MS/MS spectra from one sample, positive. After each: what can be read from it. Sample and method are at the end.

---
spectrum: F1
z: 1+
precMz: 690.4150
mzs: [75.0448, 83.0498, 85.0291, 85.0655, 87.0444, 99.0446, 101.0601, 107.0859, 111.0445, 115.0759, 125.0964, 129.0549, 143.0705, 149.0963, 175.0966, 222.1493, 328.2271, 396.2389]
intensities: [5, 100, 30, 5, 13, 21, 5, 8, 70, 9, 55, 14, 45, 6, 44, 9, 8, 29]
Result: Tentative formulas, best first: C45H56NO5+ (score 0.28, explains 94%). Low-mass fragments fit 115.0759 C6H11O2+, 111.0445 C6H7O2+, 107.0859 C8H11+, 99.0446 C5H7O2+, 87.0444 C4H7O2+, 85.0291 C4H5O2+, 83.0498 C5H7O+. Retention 6.6 min.

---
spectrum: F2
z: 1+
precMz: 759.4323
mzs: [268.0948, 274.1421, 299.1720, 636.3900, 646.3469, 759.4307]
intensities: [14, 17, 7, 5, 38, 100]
ion: [null, null, null, null, "C35H49N3NaO7+", "C41H60N4NaO8+ precursor"]
Result: Tentatively hantupeptin A, C#CCCCC1OC(=O)C(C(C)C)N(C)C(=O)C2CCCN2C(=O)C(Cc2ccccc2)OC(=O)C(C(C)CC)N(C)C(=O)C(C(C)C)NC(=O)C1C or a related isomer (C41H60N4O8, [M+Na]+). Class: Peptidomimetics. A better scan would help confirm this. Retention 7.0 min.
Structure candidates for C41H60N4O8 [M+Na]+, most likely first: hantupeptin A, C#CCCCC1OC(=O)C(C(C)C)N(C)C(=O)C2CCCN2C(=O)C(Cc2ccccc2)OC(=O)C(C(C)CC)N(C)C(=O)C(C(C)C)NC(=O)C1C 0.33; not listed 0.67

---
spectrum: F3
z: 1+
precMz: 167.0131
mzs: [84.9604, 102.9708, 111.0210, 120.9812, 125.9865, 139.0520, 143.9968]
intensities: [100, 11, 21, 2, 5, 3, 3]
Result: Reads as inorganic or metal-containing ion. Retention 7.6 min.

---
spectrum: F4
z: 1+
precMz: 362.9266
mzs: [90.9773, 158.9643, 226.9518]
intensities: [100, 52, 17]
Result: Likely salt cluster ion: C5H5O10Na6+. Retention 7.6 min.

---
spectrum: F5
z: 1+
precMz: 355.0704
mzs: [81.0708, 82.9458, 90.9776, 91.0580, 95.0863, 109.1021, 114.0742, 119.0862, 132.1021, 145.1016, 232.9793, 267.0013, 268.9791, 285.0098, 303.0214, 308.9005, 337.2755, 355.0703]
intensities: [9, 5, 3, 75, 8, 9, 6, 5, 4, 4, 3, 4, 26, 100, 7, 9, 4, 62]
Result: Low-mass fragments fit 119.0862 C9H11+, 109.1021 C8H13+, 95.0863 C7H11+, 81.0708 C6H9+. Retention 5.4 min.

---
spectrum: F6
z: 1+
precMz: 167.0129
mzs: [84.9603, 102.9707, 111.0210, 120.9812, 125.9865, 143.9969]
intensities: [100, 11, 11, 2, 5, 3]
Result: Reads as inorganic or metal-containing ion. Retention 6.5 min.

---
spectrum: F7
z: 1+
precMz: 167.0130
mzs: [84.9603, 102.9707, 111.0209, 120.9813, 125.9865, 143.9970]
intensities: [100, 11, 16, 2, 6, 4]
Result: Reads as inorganic or metal-containing ion. Retention 7.1 min.

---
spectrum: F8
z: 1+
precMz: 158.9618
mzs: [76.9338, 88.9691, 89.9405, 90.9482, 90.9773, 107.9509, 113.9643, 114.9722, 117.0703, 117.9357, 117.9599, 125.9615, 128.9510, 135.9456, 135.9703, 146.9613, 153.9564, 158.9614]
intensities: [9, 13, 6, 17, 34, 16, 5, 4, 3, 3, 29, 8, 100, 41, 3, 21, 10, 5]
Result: Reads as inorganic or metal-containing ion. Retention 5.5 min.

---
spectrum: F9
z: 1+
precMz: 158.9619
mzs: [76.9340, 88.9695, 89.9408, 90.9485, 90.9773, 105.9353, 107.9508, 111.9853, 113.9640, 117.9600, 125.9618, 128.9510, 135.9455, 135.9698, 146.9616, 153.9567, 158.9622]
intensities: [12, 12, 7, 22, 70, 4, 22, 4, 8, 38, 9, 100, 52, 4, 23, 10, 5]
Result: Reads as inorganic or metal-containing ion. Retention 6.3 min.

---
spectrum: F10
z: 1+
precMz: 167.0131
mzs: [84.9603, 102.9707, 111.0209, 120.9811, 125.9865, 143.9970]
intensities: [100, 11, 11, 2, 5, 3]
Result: Reads as inorganic or metal-containing ion. Retention 6.6 min.

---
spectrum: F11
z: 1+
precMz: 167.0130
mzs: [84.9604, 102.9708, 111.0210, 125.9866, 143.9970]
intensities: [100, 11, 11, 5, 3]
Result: Reads as inorganic or metal-containing ion. Retention 6.7 min.

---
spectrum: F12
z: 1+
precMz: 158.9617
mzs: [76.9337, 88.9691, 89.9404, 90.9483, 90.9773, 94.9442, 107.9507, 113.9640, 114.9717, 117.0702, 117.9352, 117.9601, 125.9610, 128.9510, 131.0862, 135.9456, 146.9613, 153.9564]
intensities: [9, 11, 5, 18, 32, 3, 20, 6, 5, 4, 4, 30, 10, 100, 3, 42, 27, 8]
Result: Reads as inorganic or metal-containing ion. Retention 5.3 min.

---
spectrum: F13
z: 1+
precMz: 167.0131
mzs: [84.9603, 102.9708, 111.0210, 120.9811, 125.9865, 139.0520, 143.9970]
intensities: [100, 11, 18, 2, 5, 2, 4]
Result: Reads as inorganic or metal-containing ion. Retention 7.3 min.

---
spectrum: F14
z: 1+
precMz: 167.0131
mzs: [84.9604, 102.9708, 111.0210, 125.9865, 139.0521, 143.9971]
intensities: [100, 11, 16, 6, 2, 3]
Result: Reads as inorganic or metal-containing ion. Retention 7.2 min.

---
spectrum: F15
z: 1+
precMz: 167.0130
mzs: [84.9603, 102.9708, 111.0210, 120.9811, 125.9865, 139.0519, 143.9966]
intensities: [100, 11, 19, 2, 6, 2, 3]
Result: Reads as inorganic or metal-containing ion. Retention 7.5 min.

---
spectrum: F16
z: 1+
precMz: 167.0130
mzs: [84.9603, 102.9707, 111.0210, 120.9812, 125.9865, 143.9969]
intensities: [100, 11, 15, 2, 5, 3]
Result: Reads as inorganic or metal-containing ion. Retention 7.1 min.

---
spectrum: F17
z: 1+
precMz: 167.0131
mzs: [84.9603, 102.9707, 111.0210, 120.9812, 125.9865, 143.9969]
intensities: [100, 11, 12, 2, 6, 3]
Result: Reads as inorganic or metal-containing ion. Retention 6.9 min.

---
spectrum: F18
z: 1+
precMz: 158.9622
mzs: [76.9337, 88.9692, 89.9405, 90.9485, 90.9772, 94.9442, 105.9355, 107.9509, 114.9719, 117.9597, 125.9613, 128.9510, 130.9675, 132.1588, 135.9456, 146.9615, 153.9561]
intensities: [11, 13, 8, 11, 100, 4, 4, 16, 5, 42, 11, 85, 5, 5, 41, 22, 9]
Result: Reads as inorganic or metal-containing ion. Retention 6.7 min.

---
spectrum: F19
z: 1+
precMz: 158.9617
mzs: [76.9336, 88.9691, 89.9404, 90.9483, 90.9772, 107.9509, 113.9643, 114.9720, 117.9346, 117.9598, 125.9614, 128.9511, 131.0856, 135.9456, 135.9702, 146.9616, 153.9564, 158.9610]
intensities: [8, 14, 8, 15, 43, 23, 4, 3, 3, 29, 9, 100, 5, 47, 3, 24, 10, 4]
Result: Reads as inorganic or metal-containing ion. Retention 5.7 min.

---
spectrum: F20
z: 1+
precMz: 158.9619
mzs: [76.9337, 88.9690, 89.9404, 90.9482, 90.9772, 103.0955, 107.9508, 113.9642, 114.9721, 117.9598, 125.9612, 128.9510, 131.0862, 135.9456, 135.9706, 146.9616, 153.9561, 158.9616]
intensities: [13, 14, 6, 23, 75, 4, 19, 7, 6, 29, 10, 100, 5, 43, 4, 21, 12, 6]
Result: Reads as inorganic or metal-containing ion. Retention 6.2 min.

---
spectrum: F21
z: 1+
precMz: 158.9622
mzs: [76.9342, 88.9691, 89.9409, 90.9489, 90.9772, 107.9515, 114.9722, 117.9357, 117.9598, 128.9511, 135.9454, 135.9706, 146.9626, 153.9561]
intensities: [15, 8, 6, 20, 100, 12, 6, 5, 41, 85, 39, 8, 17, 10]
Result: Reads as inorganic or metal-containing ion. Retention 6.8 min.

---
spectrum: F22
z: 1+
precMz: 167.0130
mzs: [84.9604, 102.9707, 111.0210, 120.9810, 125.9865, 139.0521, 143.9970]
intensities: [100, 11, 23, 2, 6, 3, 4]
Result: Reads as inorganic or metal-containing ion. Retention 7.7 min.

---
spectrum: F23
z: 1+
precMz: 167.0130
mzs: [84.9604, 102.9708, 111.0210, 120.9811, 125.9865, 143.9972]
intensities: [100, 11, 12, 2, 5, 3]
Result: Reads as inorganic or metal-containing ion. Retention 6.8 min.

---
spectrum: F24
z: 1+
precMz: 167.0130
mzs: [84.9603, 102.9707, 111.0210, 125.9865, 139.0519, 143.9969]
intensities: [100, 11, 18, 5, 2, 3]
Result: Reads as inorganic or metal-containing ion. Retention 7.4 min.

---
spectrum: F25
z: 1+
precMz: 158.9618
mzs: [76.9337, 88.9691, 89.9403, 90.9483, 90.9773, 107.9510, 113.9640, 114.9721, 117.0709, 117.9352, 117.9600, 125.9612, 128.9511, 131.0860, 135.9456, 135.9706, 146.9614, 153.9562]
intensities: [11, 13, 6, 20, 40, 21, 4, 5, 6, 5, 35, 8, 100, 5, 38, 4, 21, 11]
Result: Reads as inorganic or metal-containing ion. Retention 6.0 min.

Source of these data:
Organism: Stachytarpheta cayennensis
MS platform: Q Exactive
Extract: methanol-water (4:1)
Latitude and longitude as deposited: 21.64 N, 158.07 W
Method: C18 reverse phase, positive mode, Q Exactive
Material: plant
Title: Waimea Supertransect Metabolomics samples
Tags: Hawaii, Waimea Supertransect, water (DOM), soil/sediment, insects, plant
